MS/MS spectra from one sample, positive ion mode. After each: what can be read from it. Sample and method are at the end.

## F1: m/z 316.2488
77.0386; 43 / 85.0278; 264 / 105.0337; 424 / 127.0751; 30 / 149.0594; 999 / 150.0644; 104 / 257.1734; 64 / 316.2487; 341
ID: Ion formula probably C17H34NO4+. Confidence 0.69. It comes off at 3.7 min.
Peaks:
316.2487 = precursor
257.1734 = C14H25O4+ loss of C3H9N
149.0594 = C9H9O2+
105.0337 = C7H5O+
85.0278 = C4H5O2+
77.0386 = C6H5+

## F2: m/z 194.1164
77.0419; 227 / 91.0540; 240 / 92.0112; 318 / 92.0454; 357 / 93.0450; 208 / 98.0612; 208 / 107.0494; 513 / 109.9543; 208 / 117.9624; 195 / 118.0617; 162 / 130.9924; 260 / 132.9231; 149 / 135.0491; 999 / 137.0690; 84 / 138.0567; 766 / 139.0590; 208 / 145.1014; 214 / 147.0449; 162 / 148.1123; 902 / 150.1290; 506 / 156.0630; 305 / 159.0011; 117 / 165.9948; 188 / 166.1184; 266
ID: Fragments with one fitting formula: 148.1123 C10H14N+, 145.1014 C11H13+, 107.0494 C7H7O+, 91.0540 C7H7+. Commonly read as 91.0540 (benzyl or tropylium), though other structures fit. It comes off at 3.8 min.

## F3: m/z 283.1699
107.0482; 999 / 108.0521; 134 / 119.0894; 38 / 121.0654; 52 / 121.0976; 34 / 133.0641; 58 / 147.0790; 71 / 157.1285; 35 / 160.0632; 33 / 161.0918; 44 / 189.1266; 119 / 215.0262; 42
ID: Ion formula probably C19H23O2+. This scan alone may not settle the call. Confidence 0.73. It comes off at 3.7 min.
Peaks:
189.1266 = C13H17O+ loss of C6H6O
147.0790 = C10H11O+
133.0641 = C9H9O+
121.0654 = C8H9O+
107.0482 = C7H7O+

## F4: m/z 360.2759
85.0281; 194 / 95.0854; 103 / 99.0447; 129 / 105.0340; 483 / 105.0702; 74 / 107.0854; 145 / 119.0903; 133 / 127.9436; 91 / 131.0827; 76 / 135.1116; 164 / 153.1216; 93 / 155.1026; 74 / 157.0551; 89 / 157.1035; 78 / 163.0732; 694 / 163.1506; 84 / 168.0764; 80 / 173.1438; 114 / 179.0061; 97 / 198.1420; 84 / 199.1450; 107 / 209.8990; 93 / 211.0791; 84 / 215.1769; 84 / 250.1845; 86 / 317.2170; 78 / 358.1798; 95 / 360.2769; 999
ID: Fragments with one fitting formula: 107.0854 C8H11+, 105.0702 C8H9+, 95.0854 C7H11+, 85.0281 C4H5O2+. It comes off at 3.6 min.

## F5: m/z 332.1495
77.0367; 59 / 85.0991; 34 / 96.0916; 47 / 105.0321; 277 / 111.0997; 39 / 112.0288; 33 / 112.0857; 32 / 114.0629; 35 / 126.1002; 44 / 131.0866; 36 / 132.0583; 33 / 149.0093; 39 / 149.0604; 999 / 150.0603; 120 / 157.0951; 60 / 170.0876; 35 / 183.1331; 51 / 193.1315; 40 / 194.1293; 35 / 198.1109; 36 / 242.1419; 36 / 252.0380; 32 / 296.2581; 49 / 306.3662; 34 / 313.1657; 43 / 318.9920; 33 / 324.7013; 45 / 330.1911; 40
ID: Ion formula probably C18H22NO5+. It comes off at 3.7 min.

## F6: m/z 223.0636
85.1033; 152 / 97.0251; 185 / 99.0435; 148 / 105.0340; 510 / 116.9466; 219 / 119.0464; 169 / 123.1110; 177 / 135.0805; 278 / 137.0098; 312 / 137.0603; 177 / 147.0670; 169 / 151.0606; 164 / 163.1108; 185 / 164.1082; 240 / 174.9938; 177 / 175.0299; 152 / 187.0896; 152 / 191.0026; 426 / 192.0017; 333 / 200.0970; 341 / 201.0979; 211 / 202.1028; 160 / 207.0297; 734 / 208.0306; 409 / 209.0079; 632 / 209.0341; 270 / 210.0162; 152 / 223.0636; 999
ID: Ion formula probably C9H19S3+. This scan alone may not settle the call. Some main peaks are unassigned, so the spectrum may be mixed. It comes off at 3.8 min.

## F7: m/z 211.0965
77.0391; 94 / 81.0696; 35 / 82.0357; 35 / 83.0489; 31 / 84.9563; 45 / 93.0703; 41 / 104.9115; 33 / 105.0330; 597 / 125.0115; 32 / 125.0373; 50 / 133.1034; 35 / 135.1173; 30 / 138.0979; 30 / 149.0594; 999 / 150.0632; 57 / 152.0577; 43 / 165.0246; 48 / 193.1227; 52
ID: Ion C11H15O4+, likely [M+H]+ of C11H14O4; structure open. This scan alone may not settle the call. Confidence 0.88. It comes off at 3.7 min.
Peaks:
149.0594 = C9H9O2+ loss of C2H6O2
105.0330 = C7H5O+
93.0703 = C7H9+
77.0391 = C6H5+
Candidates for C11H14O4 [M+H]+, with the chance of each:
2-(2-Hydroxyethoxy)ethyl benzoate, O=C(OCCOCCO)c1ccccc1, p=0.31
2-(methoxymethoxy)ethyl benzoate, COCOCCOC(=O)c1ccccc1, p=0.18
not listed, p=0.51

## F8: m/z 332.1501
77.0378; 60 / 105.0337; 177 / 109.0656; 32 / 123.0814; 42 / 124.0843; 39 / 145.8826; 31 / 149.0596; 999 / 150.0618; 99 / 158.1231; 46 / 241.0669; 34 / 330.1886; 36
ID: Composition C18H22NO5+; not identified further. This scan alone may not settle the call. Confidence 0.91. It comes off at 3.8 min.
Peaks:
149.0596 = C9H9O2+
105.0337 = C7H5O+
77.0378 = C6H5+

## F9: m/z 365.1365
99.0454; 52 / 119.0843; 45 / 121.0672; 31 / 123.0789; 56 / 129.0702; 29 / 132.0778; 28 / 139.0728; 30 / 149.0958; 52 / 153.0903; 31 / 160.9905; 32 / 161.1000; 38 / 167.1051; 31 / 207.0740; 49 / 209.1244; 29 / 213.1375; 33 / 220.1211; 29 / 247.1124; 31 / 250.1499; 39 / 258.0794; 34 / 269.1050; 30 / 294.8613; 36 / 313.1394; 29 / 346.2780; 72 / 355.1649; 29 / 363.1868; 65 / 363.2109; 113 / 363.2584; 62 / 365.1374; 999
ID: Fragments with one fitting formula: 149.0958 C10H13O+. It comes off at 3.9 min.

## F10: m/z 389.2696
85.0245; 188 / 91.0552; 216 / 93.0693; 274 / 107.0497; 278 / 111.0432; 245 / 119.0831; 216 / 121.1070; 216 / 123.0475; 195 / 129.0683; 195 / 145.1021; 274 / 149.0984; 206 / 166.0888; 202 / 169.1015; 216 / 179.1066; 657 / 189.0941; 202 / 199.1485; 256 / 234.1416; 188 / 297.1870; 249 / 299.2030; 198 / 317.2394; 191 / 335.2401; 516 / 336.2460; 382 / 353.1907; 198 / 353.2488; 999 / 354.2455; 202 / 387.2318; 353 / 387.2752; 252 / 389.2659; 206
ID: Composition C24H37O4+; not identified further. This scan alone may not settle the call. Some main peaks are unassigned, so the spectrum may be mixed. It comes off at 3.7 min.

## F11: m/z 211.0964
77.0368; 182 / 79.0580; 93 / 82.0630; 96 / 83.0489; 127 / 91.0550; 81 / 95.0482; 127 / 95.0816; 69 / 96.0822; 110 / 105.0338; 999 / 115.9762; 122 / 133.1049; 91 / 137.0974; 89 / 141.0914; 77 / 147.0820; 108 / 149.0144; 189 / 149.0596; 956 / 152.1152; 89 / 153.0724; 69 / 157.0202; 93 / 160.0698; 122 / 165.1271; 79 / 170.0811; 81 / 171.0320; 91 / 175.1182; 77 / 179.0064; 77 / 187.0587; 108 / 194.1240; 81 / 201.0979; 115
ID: Ion C11H15O4+, likely [M+H]+ of C11H14O4; structure open. Likely class: Benzene and substituted derivatives. Confidence 0.77. It comes off at 3.7 min.
Peaks:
149.0596 = C9H9O2+ loss of C2H6O2
141.0914 = C8H13O2+ loss of C3H2O2
105.0338 = C7H5O+
95.0482 = C6H7O+
83.0489 = C5H7O+
Candidates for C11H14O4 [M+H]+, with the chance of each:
2-(2-Hydroxyethoxy)ethyl benzoate, O=C(OCCOCCO)c1ccccc1, p=0.33
2-(methoxymethoxy)ethyl benzoate, COCOCCOC(=O)c1ccccc1, p=0.03
not listed, p=0.64

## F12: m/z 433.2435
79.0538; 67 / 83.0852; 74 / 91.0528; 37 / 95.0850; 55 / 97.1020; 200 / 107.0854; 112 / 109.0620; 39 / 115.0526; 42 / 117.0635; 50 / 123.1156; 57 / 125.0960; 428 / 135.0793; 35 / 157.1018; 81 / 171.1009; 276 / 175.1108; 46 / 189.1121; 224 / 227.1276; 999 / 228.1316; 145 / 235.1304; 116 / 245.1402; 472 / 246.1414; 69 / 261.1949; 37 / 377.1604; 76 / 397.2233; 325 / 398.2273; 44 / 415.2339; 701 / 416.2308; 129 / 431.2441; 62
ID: Ion formula probably C21H37O9+. This scan alone may not settle the call. It comes off at 3.7 min.

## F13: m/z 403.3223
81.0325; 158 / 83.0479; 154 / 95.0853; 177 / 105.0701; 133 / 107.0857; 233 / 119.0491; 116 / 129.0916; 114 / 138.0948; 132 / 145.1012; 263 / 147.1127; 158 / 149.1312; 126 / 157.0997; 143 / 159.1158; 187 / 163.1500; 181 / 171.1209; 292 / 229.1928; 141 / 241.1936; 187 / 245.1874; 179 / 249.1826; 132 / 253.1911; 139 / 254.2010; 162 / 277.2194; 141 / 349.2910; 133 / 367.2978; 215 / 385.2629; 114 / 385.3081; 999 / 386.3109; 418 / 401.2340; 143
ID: Composition C26H43O3+; not identified further. This scan alone may not settle the call. Confidence 0.96. It comes off at 3.8 min.
Peaks:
385.3081 = C26H41O2+ loss of H2O
367.2978 = C26H39O+ loss of 2 H2O
241.1936 = C18H25+
159.1158 = C12H15+
157.0997 = C12H13+
149.1312 = C11H17+
145.1012 = C11H13+
129.0916 = C7H13O2+
119.0491 = C8H7O+
107.0857 = C8H11+
105.0701 = C8H9+
95.0853 = C7H11+
83.0479 = C5H7O+
81.0325 = C5H5O+

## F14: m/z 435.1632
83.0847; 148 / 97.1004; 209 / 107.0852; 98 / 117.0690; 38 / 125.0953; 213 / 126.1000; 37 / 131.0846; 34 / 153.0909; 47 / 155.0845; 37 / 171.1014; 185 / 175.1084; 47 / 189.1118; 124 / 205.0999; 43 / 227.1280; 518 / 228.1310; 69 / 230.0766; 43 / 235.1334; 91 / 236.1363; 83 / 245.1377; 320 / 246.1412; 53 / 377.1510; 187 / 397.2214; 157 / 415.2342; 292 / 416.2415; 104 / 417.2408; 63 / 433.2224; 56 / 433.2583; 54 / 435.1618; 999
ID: Ion formula probably C20H28NaO9+. This ion alone may not settle the call. Confidence 0.55. It comes off at 3.6 min.
Peaks:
435.1618 = precursor
245.1377 = C12H21O5+
227.1280 = C12H19O4+
205.0999 = C16H13+
189.1118 = C9H17O4+
175.1084 = C10H16NaO+
171.1014 = C9H15O3+
155.0845 = C12H11+
153.0909 = C9H13O2+
131.0846 = C10H11+
125.0953 = C8H13O+
117.0690 = C9H9+
107.0852 = C8H11+
97.1004 = C7H13+
83.0847 = C6H11+

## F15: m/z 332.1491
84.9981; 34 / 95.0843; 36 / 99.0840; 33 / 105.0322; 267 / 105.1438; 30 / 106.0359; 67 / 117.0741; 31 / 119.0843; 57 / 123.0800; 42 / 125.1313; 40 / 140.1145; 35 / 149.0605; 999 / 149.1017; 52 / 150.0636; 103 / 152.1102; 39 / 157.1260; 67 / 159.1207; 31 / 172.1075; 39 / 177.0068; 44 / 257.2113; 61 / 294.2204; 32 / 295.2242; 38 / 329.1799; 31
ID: Composition C18H22NO5+; not identified further. It comes off at 3.7 min.

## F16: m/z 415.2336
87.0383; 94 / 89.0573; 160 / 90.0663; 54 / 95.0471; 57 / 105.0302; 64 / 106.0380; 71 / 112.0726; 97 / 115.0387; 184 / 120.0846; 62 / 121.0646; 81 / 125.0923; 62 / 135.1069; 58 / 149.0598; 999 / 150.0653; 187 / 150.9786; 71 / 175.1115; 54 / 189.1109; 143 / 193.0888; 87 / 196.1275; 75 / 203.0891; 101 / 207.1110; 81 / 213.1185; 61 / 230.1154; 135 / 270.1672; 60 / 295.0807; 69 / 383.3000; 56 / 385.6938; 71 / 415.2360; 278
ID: Ion formula probably C21H35O8+. This scan alone may not settle the call. Confidence 0.89. It comes off at 3.6 min.
Peaks:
415.2360 = precursor
189.1109 = C9H17O4+
175.1115 = C12H15O+
149.0598 = C9H9O2+
121.0646 = C8H9O+
115.0387 = C5H7O3+

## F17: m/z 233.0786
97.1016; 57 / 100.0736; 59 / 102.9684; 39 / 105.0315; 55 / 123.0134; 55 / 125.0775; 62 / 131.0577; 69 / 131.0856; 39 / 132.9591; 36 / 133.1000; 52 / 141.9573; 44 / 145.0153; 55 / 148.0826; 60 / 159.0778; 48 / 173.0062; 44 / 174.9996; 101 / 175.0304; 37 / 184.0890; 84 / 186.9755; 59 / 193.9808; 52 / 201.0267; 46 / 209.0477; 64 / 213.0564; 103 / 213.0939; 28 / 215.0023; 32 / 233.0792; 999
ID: Ion formula probably C11H14NaO4+. This scan alone may not settle the call. It comes off at 3.6 min.

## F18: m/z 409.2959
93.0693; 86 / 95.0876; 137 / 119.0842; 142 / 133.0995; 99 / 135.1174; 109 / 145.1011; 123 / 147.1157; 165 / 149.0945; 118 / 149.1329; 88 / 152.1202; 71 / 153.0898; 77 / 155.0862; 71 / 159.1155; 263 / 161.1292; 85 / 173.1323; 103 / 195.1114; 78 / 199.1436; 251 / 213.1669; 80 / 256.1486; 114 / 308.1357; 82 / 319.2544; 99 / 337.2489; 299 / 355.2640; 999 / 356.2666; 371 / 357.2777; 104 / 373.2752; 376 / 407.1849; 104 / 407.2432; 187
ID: Composition C24H41O5+; not identified further. It comes off at 3.8 min.

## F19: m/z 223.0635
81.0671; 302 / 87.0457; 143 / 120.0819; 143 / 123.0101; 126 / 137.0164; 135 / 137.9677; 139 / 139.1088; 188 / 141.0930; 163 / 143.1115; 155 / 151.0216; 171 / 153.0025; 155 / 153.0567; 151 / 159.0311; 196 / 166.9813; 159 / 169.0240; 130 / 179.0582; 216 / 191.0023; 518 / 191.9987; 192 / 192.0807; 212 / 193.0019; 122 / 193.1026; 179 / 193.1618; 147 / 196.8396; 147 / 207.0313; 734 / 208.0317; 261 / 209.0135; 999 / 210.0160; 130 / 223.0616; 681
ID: Not annotated. It comes off at 3.8 min.

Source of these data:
Organism: Homo sapiens
Acquired on: maXis
Preparation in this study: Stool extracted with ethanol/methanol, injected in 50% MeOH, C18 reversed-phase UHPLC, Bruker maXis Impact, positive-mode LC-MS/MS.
Sample: recent antibiotic use: <1 week; material: stool; extract: ethanol extraction
Title: CMI - UVA Fecal Metabolomics 10.11.2018
Accession: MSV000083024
